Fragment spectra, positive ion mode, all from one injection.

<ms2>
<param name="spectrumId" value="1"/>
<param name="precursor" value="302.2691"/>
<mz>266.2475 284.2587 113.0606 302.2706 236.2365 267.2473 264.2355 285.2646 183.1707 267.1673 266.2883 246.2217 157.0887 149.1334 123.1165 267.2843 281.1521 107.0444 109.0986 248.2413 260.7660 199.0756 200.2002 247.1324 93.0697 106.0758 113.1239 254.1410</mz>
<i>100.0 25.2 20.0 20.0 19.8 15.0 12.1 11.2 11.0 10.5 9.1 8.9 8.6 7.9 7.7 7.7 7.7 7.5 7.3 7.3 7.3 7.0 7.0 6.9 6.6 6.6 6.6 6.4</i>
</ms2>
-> Losses from the precursor: H2O to 284.2587, 2 H2O to 266.2475. Assigned ions: 284.2587 C17H34NO2+, 266.2475 C17H32NO+, 113.0606 C6H9O2+. Ion formula probably C17H36NO3+. Elutes at 4.7 min.

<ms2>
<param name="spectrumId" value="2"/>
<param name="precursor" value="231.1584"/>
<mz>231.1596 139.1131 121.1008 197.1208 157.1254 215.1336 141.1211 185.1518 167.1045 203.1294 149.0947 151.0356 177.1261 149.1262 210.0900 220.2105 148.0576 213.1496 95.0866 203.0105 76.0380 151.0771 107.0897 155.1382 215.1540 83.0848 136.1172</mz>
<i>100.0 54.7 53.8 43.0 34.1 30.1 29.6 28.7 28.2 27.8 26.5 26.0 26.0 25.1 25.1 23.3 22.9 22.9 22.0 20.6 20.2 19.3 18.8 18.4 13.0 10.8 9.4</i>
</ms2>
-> Losses from the precursor: CH2O2 to 185.1518, 3 H2O to 177.1261. Fragment formulas: 203.1294 C10H19O4+, 185.1518 C11H21O2+, 139.1131 C9H15O+, 121.1008 C9H13+. C12H23O4+; most likely C12H22O4 as [M+H]+. No structure assigned. Elutes at 4.8 min.

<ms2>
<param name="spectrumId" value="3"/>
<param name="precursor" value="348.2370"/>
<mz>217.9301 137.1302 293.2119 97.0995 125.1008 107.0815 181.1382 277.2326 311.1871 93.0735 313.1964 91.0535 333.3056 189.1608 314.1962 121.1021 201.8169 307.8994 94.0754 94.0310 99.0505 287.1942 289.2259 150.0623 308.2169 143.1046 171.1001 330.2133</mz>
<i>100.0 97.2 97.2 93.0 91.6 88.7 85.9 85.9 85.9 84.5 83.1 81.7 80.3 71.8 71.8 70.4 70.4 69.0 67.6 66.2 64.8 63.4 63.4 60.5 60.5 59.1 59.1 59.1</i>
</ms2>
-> Small ions: 121.1021 C9H13+. Elutes at 4.9 min.

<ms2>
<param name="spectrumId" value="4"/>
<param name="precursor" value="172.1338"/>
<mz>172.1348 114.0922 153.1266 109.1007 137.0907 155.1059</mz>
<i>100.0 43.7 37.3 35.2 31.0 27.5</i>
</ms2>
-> Losses from the precursor: NH3 to 155.1059. Fragments: 155.1059 C9H15O2+, 114.0922 C6H12NO+, 109.1007 C8H13+. C9H18NO2+; most likely C9H17NO2 as [M+H]+. No structure assigned. Elutes at 4.9 min.
Chance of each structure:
- 2-(2-aminopropylidene)hexanoic acid, CCCCC(=CC(C)N)C(=O)O as [M+H]+ (0.08)
- 4-methyl-3-methylidene-5-propan-2-yloxolan-2-one, C=C1C(=O)OC(C(C)C)C1C as [M+NH4]+ (0.04)
- 4-amino-4-ethyl-2-methylhex-2-enoic acid, CCC(N)(C=C(C)C(=O)O)CC as [M+H]+ (0.04)
- 2-[2-(aminomethyl)cyclohexyl]acetic acid, NCC1CCCCC1CC(=O)O as [M+H]+ (0.04)
- other (0.80)

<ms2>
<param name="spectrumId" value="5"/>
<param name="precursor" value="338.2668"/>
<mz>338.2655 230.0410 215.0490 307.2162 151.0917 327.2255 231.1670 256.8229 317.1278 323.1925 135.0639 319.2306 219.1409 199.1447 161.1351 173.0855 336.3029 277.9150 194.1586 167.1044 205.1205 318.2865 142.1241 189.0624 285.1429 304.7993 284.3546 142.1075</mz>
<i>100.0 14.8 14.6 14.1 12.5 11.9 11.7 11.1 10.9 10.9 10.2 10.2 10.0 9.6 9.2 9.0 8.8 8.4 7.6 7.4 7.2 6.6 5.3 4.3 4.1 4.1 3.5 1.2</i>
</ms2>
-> Ion formula probably C18H37NNaO3+. This ion alone may not settle the call. Elutes at 5.0 min.

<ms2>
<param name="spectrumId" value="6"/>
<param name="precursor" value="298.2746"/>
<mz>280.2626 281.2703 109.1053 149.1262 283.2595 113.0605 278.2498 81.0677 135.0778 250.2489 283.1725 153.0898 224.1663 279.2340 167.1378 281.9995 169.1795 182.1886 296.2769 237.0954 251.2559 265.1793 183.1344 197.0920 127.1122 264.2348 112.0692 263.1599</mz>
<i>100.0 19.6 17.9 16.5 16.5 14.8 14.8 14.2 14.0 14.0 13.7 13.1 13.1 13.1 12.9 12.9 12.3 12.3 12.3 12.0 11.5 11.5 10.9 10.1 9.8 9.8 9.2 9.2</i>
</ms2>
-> Losses from the precursor: H2O to 280.2626. Fragments: 280.2626 C18H34NO+, 182.1886 C12H24N+, 153.0898 C9H13O2+, 113.0605 C6H9O2+. Ion formula C18H36NO2+; adduct and structure open. Much of the strong signal is not assigned to this ion. Elutes at 5.0 min.

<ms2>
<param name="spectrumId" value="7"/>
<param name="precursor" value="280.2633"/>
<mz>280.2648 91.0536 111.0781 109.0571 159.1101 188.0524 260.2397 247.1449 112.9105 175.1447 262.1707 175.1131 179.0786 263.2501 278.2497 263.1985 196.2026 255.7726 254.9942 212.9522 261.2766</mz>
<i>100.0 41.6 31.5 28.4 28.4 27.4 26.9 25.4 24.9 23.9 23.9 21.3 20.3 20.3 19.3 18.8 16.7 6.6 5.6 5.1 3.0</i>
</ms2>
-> Ion formula probably C18H34NO+. A better scan would help confirm this. Much of the strong signal is not assigned to this ion. Elutes at 5.0 min.

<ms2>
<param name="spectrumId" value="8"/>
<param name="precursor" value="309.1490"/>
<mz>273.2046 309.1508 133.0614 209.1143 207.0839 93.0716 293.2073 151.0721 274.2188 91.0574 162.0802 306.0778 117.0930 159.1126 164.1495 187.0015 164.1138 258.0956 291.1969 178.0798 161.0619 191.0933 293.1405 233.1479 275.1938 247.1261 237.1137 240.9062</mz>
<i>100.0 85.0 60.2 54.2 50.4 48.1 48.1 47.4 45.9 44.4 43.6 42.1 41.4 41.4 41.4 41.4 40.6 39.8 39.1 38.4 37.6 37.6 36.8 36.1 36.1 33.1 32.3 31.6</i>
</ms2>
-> Ion formula probably C20H21O3+. A better scan would help confirm this. Much of the strong signal is not assigned to this ion. Elutes at 5.0 min.

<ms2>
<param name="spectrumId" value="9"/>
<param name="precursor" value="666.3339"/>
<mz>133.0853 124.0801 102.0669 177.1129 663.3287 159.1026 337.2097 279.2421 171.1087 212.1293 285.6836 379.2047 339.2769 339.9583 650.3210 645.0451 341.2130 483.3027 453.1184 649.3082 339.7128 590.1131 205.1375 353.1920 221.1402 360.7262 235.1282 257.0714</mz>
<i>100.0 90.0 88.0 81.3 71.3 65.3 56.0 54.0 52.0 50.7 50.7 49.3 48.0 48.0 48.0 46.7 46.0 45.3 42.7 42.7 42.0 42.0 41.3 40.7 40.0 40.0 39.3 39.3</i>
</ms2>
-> Losses from the precursor: NH3 to 649.3082. Ion formula C30H52NO15+; adduct and structure open. A better scan would help confirm this. Elutes at 5.0 min.

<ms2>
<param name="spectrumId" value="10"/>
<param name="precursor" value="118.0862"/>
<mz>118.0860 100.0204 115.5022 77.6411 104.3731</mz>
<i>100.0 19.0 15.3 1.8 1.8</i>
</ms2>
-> Ion formula probably C5H12NO2+. A better scan would help confirm this. Elutes at 5.0 min.

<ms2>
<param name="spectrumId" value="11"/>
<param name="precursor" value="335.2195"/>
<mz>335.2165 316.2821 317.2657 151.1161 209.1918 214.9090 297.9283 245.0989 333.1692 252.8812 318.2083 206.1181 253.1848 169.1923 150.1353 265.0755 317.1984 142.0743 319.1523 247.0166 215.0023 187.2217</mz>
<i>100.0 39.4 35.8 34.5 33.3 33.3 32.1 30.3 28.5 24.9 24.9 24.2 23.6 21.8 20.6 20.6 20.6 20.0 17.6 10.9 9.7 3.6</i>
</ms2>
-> Ion formula probably C18H32NaO4+. This ion alone may not settle the call. Much of the strong signal is not assigned to this ion. Elutes at 5.0 min.

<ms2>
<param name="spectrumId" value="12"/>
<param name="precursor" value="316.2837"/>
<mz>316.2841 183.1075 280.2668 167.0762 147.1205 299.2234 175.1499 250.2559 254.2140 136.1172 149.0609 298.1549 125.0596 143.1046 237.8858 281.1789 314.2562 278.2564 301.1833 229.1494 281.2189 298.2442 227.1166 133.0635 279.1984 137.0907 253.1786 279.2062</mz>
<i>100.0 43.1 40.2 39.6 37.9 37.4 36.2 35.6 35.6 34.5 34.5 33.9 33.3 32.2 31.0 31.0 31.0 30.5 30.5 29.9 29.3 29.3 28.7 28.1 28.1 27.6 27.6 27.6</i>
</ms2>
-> Ion formula probably C18H38NO3+. A better scan would help confirm this. Much of the strong signal is not assigned to this ion. Elutes at 5.1 min.

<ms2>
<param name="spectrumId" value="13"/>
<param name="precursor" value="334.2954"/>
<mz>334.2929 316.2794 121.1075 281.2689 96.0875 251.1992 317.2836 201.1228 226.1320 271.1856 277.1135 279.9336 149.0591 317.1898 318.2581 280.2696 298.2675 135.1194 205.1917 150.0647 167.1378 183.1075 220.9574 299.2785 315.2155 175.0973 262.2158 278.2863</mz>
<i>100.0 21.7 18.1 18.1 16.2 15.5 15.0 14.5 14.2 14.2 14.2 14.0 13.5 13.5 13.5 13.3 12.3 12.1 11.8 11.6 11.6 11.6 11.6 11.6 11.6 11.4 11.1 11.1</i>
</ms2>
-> Ion formula probably C18H40NO4+. This ion alone may not settle the call. Much of the strong signal is not assigned to this ion. Elutes at 5.1 min.

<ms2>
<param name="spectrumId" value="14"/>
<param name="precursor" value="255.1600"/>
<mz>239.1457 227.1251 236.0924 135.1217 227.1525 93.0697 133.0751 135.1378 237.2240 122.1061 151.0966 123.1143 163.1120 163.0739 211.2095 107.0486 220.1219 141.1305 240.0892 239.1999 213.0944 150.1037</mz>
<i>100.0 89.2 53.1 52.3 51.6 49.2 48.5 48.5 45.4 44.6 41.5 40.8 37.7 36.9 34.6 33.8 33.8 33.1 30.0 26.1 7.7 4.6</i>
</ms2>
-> Ion formula probably C14H23O4+. The call may need more than this one scan. Much of the strong signal is not assigned to this ion. Elutes at 5.1 min.

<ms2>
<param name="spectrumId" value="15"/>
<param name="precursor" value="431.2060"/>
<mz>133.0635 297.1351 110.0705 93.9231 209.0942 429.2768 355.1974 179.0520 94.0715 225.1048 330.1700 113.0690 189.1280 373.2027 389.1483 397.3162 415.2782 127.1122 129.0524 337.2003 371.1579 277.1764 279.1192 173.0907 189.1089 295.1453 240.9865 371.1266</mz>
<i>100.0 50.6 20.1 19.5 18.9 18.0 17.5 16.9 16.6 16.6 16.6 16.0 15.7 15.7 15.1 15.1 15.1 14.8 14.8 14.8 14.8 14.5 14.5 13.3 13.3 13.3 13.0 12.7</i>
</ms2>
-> Ion formula probably C24H31O7+. A better scan would help confirm this. Much of the strong signal is not assigned to this ion. Elutes at 5.1 min.

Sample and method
Source: Homo sapiens
Instrument: maXis
Treatment: personal products resumed
Method: C18 positive ESI, maXis Q-TOF
Material: skin swab, Face
Clinical group: healthy
Time: week 9
Data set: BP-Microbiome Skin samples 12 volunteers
